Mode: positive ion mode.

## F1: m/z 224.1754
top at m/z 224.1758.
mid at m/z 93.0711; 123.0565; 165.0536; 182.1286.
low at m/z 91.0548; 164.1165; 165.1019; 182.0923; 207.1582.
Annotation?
Best ion formula, uncertain: C12H22N3O+. Elutes at 18.0 min.

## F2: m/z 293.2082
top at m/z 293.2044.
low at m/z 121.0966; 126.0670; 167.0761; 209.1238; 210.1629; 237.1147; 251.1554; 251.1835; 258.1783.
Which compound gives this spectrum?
Low-mass fragments fit 121.0966 C4H13N2O2+. Elutes at 18.0 min.

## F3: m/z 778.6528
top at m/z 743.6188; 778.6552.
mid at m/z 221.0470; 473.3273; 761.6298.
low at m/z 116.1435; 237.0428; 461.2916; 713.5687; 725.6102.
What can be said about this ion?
Neutral losses: NH3 to 761.6298, H2O + NH3 to 743.6188. Low-mass fragments fit 116.1435 C7H18N+. Elutes at 15.0 min.

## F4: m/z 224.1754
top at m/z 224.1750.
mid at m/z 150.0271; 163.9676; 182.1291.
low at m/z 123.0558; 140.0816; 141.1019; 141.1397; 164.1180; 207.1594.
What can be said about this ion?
Neutral losses: C3H6 to 182.1291. Low-mass fragments fit 164.1180 C9H14N3+, 140.0816 C6H10N3O+. Elutes at 14.6 min.

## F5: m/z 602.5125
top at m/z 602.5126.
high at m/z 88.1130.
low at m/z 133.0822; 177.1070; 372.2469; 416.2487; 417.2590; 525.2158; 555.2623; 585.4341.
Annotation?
Ranked ion formulas (unconfirmed): C38H68NO4+ (29% of fragment height). Low-mass fragments fit 88.1130 C5H14N+. Elutes at 13.9 min.

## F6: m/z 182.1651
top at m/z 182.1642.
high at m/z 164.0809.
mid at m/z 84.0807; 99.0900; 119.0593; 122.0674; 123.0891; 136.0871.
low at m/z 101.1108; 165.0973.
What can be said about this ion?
Best ion formula, uncertain: C10H20N3+. This spectrum alone may not be enough to confirm it. Elutes at 17.9 min.

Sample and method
Sample origin: Homo sapiens
This injection: method: positive mode; clinical group: control (non-SIDS death); material: postmortem serum
Study: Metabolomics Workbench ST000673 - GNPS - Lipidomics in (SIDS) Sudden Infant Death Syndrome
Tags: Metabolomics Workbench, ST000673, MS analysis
